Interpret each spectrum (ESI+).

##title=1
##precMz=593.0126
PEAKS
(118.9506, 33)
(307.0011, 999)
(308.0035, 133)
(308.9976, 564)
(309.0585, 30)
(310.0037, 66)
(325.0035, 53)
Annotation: Tentative composition C20H18Cl2N8NaO4S2+. What was isolated is the M+2 isotope of that ion. Estimated probability 0.66. Eluted at 3.7 min.

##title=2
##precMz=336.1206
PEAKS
(103.0449, 9)
(130.0701, 8)
(131.0105, 8) "C6H4NaO2+"
(131.9154, 11)
(167.0668, 8) "C7H12NaO3+ (loss of C11H7NO)"
(184.1112, 26) "C13H14N+ (loss of C5H5NaO4)"
(185.1126, 15)
(186.0715, 9) "C6H13NNaO4+ (loss of C12H6)"
(188.9351, 8)
(195.2028, 12)
(212.1058, 15) "C14H14NO+ (loss of C4H5NaO3)"
(214.0838, 8)
(222.0300, 10)
(222.2522, 8)
(240.0660, 8) "C14H10NO3+ (loss of C4H9NaO)"
(250.0587, 8)
(258.0814, 15)
(268.0959, 50) "C16H14NO3+ (loss of C2H5NaO)"
(269.0983, 37)
(269.1271, 8)
(272.9387, 8)
(276.0903, 18)
(278.0912, 9)
(280.0636, 8)
(287.0801, 12)
(294.0967, 8)
(296.0945, 11)
(298.0780, 16)
(308.0873, 174) "C16H15NNaO4+ (loss of C2H4)"
(309.0891, 21)
(310.1077, 10)
(316.0773, 10)
(317.0830, 10)
(329.1044, 9)
(334.0996, 17)
(336.1194, 999) "C18H19NNaO4+ (precursor)"
Annotation: Tentative composition C18H19NNaO4+. Estimated probability 0.57. Eluted at 5.9 min.

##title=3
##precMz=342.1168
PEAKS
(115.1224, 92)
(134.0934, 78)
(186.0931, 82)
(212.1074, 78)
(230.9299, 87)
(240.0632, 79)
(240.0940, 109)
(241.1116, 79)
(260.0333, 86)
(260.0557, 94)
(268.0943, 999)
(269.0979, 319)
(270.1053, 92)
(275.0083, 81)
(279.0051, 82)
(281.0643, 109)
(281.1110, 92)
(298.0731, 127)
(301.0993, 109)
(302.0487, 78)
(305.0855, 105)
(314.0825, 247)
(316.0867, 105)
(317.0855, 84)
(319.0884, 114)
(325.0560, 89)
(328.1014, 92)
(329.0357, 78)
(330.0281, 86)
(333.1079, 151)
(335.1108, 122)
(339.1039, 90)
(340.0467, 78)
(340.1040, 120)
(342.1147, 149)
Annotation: Losses from the precursor: C2H4 to 314.0825. Small ions: 115.1224 C6H15N2+. Eluted at 5.9 min.

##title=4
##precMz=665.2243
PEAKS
(58.9899, 37)
(224.0309, 49) "C8H11KNO4+"
(239.0232, 33)
(249.1571, 39)
(284.0986, 31)
(315.9312, 41)
(336.1222, 135)
(336.2325, 33)
(337.1269, 109)
(338.1293, 37)
(351.7093, 42)
(351.9815, 36)
(352.0931, 999)
(353.0941, 183)
(354.0891, 99)
(390.0890, 54) "C24H17KNO2+"
(406.0806, 37)
(408.0740, 37)
(426.6860, 32)
(466.6741, 32)
(493.3176, 49)
(507.1315, 47)
(577.9293, 32)
(577.9962, 36)
(586.8813, 36)
Annotation: Tentative composition C36H38KN2O8+. This ion alone may not settle the call. Estimated probability 0.88. Eluted at 5.9 min.

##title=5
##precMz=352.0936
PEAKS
(60.9792, 43)
(184.1086, 149)
(185.1140, 37)
(212.1048, 173) "C14H14NO+ (loss of C4H5KO3)"
(212.1409, 64) "C15H18N+ (loss of C3HKO4)"
(240.0671, 123)
(241.0642, 55)
(241.1025, 56)
(242.1203, 38)
(256.0613, 64) "C14H10NO4+ (loss of C4H9K)"
(258.0778, 202)
(268.0949, 999) "C16H14NO3+ (loss of C2H5KO)"
(269.0987, 137)
(270.0952, 38)
(276.0867, 235)
(277.0925, 47)
(278.0947, 41) "C16H17KNO+ (loss of C2H2O3)"
(280.0627, 50)
(281.0629, 36)
(286.1024, 57)
(292.0813, 38)
(294.0995, 100)
(298.0723, 111)
(299.0797, 62)
(301.0959, 42)
(308.1182, 40)
(310.0888, 66)
(311.1299, 37)
(314.1423, 34)
(315.1021, 34)
(316.0848, 203)
(319.0874, 60)
(328.0970, 35)
(334.0960, 187)
(342.0660, 88)
(346.0988, 37)
Annotation: [M+K]+ of C18H19NO4, probably Coumarin 314, CCOC(=O)c1cc2cc3c4c(c2oc1=O)CCCN4CCC3. This scan alone may not settle the call. Estimated probability 0.88. Eluted at 6.0 min.
Structure candidates for C18H19NO4 [M+K]+, most likely first: 0.88 Coumarin 314, CCOC(=O)c1cc2cc3c4c(c2oc1=O)CCCN4CCC3; 0.12 not listed

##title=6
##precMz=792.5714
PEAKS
(53.0359, 57)
(78.9191, 54)
(162.0580, 51)
(175.0218, 64) "C6H7O6+"
(183.9323, 78)
(184.0727, 999)
(185.0747, 147)
(186.0739, 126) "C8H12NO4+"
(265.2489, 71)
(274.9684, 59)
(276.9730, 63)
(280.2014, 62) "C13H31NO3P+"
(341.3732, 69)
(352.2871, 94)
(362.8006, 65)
(436.8304, 60)
(482.2313, 76)
(539.5018, 59) "C34H67O4+"
(597.7423, 54)
(597.8638, 57)
(602.6906, 63)
(604.5172, 52)
(605.5482, 364) "C39H73O4+ (loss of C3H10NO6P)"
(606.5532, 195) "C35H77NO4P+ (loss of C7H6O6)"
(607.5502, 81)
(611.3450, 52)
(653.5453, 105) "C36H78O7P+ (loss of C6H5NO3)"
(667.5275, 67)
(701.0509, 56)
(726.6346, 64)
(744.6050, 55)
(777.7078, 56)
(788.6229, 77)
(789.6064, 76)
(789.6599, 95)
(790.5654, 65)
Annotation: Tentative composition C42H83NO10P+. Likely class: Glycerophospholipids. Estimated probability 0.85. Eluted at 7.4 min.

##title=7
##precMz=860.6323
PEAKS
(145.0881, 145)
(157.1210, 126) "C9H17O2+"
(184.0706, 999)
(185.0787, 169) "C9H13O4+"
(197.0206, 103) "C5H10O6P+"
(252.0492, 116)
(255.9112, 103)
(257.8965, 118)
(260.1967, 114)
(264.2303, 107) "C17H30NO+"
(265.1650, 122) "C12H25O6+"
(308.0309, 105)
(317.0771, 169)
(378.3603, 107)
(379.4012, 131)
(458.0992, 110)
(460.3954, 129)
(478.3196, 209)
(492.2629, 114)
(518.3083, 110) "C22H49NO10P+"
(552.2471, 129)
(579.5267, 105)
(601.5330, 175)
(603.5409, 272)
(605.5439, 150)
(621.4684, 103) "C37H65O7+"
(645.4334, 129)
(659.5887, 160)
(675.6316, 164) "C44H83O4+ (loss of C3H8NO6P)"
(676.6195, 135) "C43H82NO4+ (loss of C4H9O6P)"
(677.6040, 137) "C43H81O5+ (loss of C4H10NO5P)"
(678.6321, 150)
(760.5657, 105)
(791.4735, 110)
(799.4969, 105)
(815.4834, 135)
Annotation: Tentative composition C47H91NO10P+. This scan alone may not settle the call. Estimated probability 0.75. Eluted at 8.7 min.

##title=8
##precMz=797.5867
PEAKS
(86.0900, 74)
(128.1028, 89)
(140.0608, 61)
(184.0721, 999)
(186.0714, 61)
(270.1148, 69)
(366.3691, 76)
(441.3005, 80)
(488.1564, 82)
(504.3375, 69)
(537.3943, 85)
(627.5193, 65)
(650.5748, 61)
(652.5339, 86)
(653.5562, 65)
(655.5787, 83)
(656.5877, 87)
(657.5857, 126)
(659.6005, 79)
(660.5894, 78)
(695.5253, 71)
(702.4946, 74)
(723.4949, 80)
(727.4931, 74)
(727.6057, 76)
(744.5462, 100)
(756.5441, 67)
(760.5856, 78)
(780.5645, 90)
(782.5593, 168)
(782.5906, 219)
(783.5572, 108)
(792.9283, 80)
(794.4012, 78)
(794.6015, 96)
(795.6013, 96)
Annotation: Tentative composition C45H83NO8P+. Eluted at 9.1 min.

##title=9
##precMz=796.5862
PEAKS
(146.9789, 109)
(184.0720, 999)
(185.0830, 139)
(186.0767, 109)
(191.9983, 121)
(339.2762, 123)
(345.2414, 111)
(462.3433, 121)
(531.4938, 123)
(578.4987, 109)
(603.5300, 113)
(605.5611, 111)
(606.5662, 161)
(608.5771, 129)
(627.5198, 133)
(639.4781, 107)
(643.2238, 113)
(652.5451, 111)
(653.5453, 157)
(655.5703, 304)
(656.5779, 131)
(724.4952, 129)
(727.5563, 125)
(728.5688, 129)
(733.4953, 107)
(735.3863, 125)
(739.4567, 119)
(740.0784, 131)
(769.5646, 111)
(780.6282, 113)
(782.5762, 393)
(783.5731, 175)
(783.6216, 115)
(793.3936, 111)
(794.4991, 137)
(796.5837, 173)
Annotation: Tentative composition C45H83NO8P+. Eluted at 9.5 min.

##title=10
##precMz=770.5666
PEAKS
(109.0964, 64)
(145.0808, 67)
(145.1263, 66)
(146.9775, 67)
(162.9628, 65)
(164.0073, 84)
(169.0483, 84) "C8H9O4+"
(184.0708, 999)
(184.1373, 70)
(185.0803, 67) "C9H13O4+"
(208.0932, 76)
(245.2436, 67)
(291.2191, 76)
(341.3017, 141) "C21H41O3+"
(354.3571, 71)
(355.2371, 72) "C20H36O3P+"
(361.2722, 66) "C23H37O3+"
(432.1356, 64)
(467.3721, 79) "C28H51O5+"
(578.5230, 101)
(627.5323, 299) "C41H71O4+ (loss of C2H10NO4P)"
(628.5298, 301) "C40H70NO4+ (loss of C3H11O4P)"
(628.6559, 69)
(629.5397, 90)
(630.5474, 99)
(631.5665, 119) "C41H75O4+ (loss of C2H6NO4P)"
(673.6121, 72)
(723.4880, 102)
(756.5228, 67)
(758.5685, 343)
(760.5873, 130)
(761.5845, 248)
(766.5333, 102)
(767.5122, 94)
(767.5596, 66)
(768.5547, 317)
Annotation: Tentative composition C43H81NO8P+. Likely class: Glycerophospholipids. Estimated probability 0.74. Eluted at 10.0 min.

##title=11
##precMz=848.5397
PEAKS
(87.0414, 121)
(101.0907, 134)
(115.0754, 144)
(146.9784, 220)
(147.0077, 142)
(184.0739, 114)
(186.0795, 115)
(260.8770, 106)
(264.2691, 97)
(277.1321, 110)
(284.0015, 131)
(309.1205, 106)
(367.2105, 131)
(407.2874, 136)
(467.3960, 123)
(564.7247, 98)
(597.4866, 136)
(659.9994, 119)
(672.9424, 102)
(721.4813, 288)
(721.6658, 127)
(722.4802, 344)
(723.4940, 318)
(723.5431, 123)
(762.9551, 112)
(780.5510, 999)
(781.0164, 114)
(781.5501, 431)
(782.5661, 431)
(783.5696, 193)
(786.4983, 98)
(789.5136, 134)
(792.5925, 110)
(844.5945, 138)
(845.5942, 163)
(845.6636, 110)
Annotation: Tentative composition C45H80NNaO10P+. This ion alone may not settle the call. Eluted at 10.6 min.

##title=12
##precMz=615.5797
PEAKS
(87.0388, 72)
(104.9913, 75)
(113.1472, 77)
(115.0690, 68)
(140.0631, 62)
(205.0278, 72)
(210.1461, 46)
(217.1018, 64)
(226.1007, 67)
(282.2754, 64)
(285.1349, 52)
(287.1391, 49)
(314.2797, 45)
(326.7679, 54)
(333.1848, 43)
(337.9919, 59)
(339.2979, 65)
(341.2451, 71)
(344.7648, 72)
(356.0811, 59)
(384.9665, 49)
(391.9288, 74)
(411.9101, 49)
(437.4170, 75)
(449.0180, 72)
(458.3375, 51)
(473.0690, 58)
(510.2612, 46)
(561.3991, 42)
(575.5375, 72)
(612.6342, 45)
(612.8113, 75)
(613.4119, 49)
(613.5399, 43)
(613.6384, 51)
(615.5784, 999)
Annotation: Tentative composition C38H76N2NaO2+. This ion alone may not settle the call. Eluted at 10.6 min.

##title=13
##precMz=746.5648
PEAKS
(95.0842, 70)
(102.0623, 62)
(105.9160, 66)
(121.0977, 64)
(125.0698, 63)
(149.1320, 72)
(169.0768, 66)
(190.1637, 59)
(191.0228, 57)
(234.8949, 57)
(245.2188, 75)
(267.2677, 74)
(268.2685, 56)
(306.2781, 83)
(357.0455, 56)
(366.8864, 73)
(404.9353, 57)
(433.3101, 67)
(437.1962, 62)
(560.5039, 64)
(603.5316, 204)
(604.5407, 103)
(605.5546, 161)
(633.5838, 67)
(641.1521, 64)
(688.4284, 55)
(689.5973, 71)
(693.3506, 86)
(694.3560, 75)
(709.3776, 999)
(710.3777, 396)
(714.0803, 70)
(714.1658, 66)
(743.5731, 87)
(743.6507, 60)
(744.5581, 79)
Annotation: Tentative composition C41H81NO8P+. This scan alone may not settle the call. Some main peaks are unassigned, so the spectrum may be mixed. Eluted at 11.3 min.

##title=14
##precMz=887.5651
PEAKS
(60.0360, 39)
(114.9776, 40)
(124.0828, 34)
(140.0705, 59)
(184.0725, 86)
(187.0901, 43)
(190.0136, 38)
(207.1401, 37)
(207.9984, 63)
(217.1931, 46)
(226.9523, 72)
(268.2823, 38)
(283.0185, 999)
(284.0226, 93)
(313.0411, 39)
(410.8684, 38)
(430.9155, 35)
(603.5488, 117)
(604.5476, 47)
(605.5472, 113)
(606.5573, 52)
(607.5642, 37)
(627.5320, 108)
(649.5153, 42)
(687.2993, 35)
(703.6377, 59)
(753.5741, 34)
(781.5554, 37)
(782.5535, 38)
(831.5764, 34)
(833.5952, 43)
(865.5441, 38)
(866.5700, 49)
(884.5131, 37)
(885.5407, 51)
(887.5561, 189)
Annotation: Likely formula C45H85O13P ([M+Na]+, ion C45H85NaO13P+). Likely class: Glycerophospholipids. Estimated probability 0.74. Eluted at 13.2 min.

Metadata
Mass spectrometer: maXis
Preparation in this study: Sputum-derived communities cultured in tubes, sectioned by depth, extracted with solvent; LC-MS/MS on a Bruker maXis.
Sample: run type: standard
Study: 3D WinCF Tubes
